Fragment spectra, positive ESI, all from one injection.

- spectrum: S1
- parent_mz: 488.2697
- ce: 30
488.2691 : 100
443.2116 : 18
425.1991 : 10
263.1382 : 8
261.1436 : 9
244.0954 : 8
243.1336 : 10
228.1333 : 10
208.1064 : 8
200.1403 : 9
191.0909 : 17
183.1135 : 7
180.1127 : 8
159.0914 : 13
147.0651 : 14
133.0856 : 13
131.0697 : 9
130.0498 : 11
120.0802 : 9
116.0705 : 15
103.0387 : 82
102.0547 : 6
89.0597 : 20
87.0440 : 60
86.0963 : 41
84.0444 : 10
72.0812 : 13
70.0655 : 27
Precursor loses C2H7N to 443.2116. Fragments: 103.0387 C4H7O3+, 89.0597 C4H9O2+, 87.0440 C4H7O2+. Best ion formula, uncertain: C20H42NO12+. Estimated probability 0.78. tR 375 s.

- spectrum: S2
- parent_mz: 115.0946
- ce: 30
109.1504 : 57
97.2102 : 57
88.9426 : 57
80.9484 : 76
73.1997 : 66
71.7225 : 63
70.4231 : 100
Best ion formula, uncertain: C6H12NO+. What was isolated is the M+1 isotope of that ion. tR 376 s.

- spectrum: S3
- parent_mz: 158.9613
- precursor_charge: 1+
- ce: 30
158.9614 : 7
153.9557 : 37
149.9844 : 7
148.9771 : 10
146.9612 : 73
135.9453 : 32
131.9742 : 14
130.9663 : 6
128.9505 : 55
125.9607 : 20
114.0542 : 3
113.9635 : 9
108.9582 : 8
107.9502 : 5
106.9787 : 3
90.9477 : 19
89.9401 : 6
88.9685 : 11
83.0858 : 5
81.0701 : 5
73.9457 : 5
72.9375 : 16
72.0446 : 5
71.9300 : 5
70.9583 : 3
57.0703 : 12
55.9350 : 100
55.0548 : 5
Likely inorganic or metal-containing ion. Estimated probability 0.80. tR 376 s.

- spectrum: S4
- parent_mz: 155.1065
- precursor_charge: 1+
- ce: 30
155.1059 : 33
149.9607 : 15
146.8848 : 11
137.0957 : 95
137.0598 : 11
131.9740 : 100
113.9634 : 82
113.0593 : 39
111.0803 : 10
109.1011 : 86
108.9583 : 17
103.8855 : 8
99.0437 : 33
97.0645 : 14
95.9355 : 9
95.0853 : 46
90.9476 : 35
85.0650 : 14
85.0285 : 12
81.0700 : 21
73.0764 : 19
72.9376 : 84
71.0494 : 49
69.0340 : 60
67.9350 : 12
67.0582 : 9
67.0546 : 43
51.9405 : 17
Precursor loses H2O to 137.0957, C3H6 to 113.0593, CH2O2 to 109.1011, C2H4O2 to 95.0853. Peaks explained: 137.0957 C9H13O+, 109.1011 C8H13+, 69.0340 C4H5O+. Likely formula C9H14O2 ([M+H]+, ion C9H15O2+). Estimated probability 0.93. The spectrum may be mixed. tR 377 s.

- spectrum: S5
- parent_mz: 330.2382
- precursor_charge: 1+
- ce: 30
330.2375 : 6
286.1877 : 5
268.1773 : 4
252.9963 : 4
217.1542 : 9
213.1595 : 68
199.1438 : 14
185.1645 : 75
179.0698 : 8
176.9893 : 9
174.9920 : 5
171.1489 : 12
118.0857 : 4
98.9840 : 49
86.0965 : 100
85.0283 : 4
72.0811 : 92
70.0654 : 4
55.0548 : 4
Fragments: 213.1595 C11H21N2O2+, 185.1645 C10H21N2O+, 86.0965 C5H12N+, 72.0811 C4H10N+. [M+H]+ of C16H31N3O4; a weak lead is Val-Val-Ile, CCC(C)C(NC(=O)C(NC(=O)C(N)C(C)C)C(C)C)C(=O)O or something close to it. Estimated probability 0.52. tR 377 s.
Structure candidates for C16H31N3O4 [M+H]+, most likely first: Val-Val-Ile, CCC(C)C(NC(=O)C(NC(=O)C(N)C(C)C)C(C)C)C(=O)O, p=0.21; Val-Ile-Val, CCC(C)C(NC(=O)C(N)C(C)C)C(=O)NC(C(=O)O)C(C)C, p=0.13; other, p=0.66

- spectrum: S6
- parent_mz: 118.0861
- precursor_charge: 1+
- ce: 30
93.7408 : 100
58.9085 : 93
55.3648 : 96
Best ion formula, uncertain: C5H12NO2+. This scan alone may not settle the call. Much of the strong signal is not assigned to this ion. tR 378 s.

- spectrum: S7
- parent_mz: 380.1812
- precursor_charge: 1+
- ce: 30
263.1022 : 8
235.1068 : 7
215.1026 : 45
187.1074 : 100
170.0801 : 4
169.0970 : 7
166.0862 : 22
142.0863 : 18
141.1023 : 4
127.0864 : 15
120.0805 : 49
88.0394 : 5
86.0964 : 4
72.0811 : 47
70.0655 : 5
[M+H]+ of C18H25N3O6; probably Asp-Val-Phe, CC(C)C(NC(=O)C(N)CC(=O)O)C(=O)NC(Cc1ccccc1)C(=O)O or a near isomer. Estimated probability 0.70. tR 379 s.
Structure candidates for C18H25N3O6 [M+H]+, most likely first: Asp-Val-Phe, CC(C)C(NC(=O)C(N)CC(=O)O)C(=O)NC(Cc1ccccc1)C(=O)O, p=0.70; other, p=0.30

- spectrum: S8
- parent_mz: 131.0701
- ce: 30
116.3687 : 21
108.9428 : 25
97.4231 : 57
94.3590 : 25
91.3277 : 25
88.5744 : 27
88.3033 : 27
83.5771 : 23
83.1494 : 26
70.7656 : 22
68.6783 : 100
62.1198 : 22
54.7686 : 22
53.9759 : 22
Best ion formula, uncertain: C6H11O3+. This scan alone may not settle the call. Much of the strong signal is not assigned to this ion. tR 379 s.

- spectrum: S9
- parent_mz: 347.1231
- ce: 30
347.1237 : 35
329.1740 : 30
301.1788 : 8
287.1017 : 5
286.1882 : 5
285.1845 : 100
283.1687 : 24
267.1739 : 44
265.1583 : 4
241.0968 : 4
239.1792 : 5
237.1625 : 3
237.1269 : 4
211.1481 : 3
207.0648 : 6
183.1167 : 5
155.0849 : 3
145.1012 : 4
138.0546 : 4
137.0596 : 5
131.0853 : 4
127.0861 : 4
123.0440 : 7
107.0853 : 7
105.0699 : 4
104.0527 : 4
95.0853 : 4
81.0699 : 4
The ion is C17H19N2O6+. This scan alone may not settle the call. Much of the strong signal is not assigned to this ion. The spectrum may be mixed. tR 380 s.

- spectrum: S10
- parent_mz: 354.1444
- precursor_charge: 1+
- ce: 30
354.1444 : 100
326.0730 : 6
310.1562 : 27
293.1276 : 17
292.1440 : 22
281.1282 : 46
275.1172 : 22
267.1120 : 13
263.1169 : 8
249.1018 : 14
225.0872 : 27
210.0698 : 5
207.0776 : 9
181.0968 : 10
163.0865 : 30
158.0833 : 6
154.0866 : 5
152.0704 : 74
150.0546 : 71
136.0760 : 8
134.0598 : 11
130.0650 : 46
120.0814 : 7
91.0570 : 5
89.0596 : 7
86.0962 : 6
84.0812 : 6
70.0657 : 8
Fragment formulas: 281.1282 C17H17N2O2+, 225.0872 C10H13N2O4+, 163.0865 C9H11N2O+, 152.0704 C8H10NO2+, 150.0546 C8H8NO2+, 130.0650 C9H8N+. Likely formula C19H19N3O4 ([M+H]+, ion C19H20N3O4+). Estimated probability 0.87. tR 380 s.
Structure candidates for C19H19N3O4 [M+H]+, most likely first: Cc1ncc(CO)c(C2NC(C(=O)O)Cc3c2[nH]c2ccccc32)c1O, p=0.46; Cc1ncc(CO)c(C=NC(Cc2c[nH]c3ccccc23)C(=O)O)c1O, p=0.09; O=C(O)C1=CC(=CC=NC(Cc2c[nH]c3ccccc23)C(=O)O)CCN1, p=0.03; other, p=0.42

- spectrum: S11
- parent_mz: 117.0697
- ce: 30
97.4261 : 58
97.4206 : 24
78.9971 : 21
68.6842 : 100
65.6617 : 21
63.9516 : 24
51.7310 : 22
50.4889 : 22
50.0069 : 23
Best ion formula, uncertain: C9H9+. May be an in-source fragment. Much of the strong signal is not assigned to this ion. tR 380 s.

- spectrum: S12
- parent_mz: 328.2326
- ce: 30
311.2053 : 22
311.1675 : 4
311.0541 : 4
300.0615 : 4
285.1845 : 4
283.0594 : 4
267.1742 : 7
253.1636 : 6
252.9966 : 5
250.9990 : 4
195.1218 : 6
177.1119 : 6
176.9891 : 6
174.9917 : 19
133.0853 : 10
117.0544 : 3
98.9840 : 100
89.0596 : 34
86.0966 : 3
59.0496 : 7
Precursor loses NH3 to 311.2053. Fragment formulas: 311.2053 C14H31O7+, 253.1636 C11H25O6+, 195.1218 C8H19O5+, 177.1119 C8H17O4+, 89.0596 C4H9O2+, 59.0496 C3H7O+. Likely formula C14H30O7 ([M+NH4]+, ion C14H34NO7+). Much of the strong signal is not assigned to this ion. tR 380 s.

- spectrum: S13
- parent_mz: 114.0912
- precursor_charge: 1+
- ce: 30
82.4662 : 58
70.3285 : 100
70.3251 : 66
Best ion formula, uncertain: C6H12NO+. This scan alone may not settle the call. Much of the strong signal is not assigned to this ion. tR 381 s.

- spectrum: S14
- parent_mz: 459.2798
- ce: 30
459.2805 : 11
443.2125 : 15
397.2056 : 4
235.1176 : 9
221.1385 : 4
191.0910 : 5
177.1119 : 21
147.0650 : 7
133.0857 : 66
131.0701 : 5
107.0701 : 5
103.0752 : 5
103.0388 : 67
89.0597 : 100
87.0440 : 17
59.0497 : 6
Fragments: 177.1119 C8H17O4+, 103.0388 C4H7O3+, 89.0597 C4H9O2+. [M+H]+ of C20H42O11, probably decaethylene glycol, OCCOCCOCCOCCOCCOCCOCCOCCOCCOCCO. Class: Organooxygen compounds. Estimated probability 0.78. tR 383 s.
Structure candidates for C20H42O11 [M+H]+, most likely first: decaethylene glycol, OCCOCCOCCOCCOCCOCCOCCOCCOCCOCCO, p=0.78; other, p=0.22

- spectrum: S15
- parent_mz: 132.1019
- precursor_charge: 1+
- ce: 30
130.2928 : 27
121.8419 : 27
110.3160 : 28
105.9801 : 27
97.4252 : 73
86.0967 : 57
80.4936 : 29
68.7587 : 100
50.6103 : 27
Precursor loses CH2O2 to 86.0967. Likely formula C6H13NO2 ([M+H]+, ion C6H14NO2+). Much of the strong signal is not assigned to this ion. tR 383 s.

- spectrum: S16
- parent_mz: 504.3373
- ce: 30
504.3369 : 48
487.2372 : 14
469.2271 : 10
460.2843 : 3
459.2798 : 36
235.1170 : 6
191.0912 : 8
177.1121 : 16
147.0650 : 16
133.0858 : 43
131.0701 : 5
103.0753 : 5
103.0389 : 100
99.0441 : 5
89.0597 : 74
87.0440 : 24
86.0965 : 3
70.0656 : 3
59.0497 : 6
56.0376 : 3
Precursor loses C2H7N to 459.2798. Fragment formulas: 459.2798 C20H43O11+, 103.0389 C4H7O3+, 89.0597 C4H9O2+. Likely formula C22H46O11 ([M+NH4]+, ion C22H50NO11+). Estimated probability 0.74. The spectrum may be mixed. tR 383 s.
Structure candidates for C22H46O11 [M+NH4]+, most likely first: CCOCCOCCOCCOCCOCCOCCOCCOCCOCCOCCO, p=0.30; other, p=0.70

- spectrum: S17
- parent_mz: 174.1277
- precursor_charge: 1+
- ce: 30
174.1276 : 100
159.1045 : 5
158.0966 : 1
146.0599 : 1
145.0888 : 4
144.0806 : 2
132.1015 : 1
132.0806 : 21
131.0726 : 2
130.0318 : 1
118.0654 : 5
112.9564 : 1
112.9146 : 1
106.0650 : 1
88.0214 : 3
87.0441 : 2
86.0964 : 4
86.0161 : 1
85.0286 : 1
Precursor loses C3H6 to 132.0806, C4H8 to 118.0654. Fragment formulas: 158.0966 C11H12N+, 144.0806 C10H10N+, 132.0806 C9H10N+, 118.0654 C8H8N+, 106.0650 C7H8N+, 86.0964 C5H12N+. Tentatively 2,2,4-Trimethyl-1,2-dihydroquinoline, CC1=CC(C)(C)Nc2ccccc21 (C12H15N, [M+H]+). Estimated probability 0.64. tR 384 s.
Structure candidates for C12H15N [M+H]+, most likely first: 2,2,4-Trimethyl-1,2-dihydroquinoline, CC1=CC(C)(C)Nc2ccccc21, p=0.64; other, p=0.36

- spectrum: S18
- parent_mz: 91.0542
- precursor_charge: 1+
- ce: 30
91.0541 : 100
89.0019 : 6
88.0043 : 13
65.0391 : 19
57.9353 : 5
Best ion formula, uncertain: C7H7+. This scan alone may not settle the call. tR 385 s.

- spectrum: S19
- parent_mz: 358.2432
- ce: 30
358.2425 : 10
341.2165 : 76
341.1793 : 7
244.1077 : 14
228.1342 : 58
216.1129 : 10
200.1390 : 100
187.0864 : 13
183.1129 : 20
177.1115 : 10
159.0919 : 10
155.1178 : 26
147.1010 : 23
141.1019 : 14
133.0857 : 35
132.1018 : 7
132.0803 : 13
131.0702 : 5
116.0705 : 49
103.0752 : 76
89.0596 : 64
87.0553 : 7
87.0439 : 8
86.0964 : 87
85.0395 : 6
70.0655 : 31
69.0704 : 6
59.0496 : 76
Precursor loses NH3 to 341.2165. Best ion formula, uncertain: C15H36NO8+. This spectrum alone may not be enough to confirm it. Estimated probability 0.78. tR 385 s.

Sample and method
Instrument: Thermo Scientific Q Exactive Plus
Repository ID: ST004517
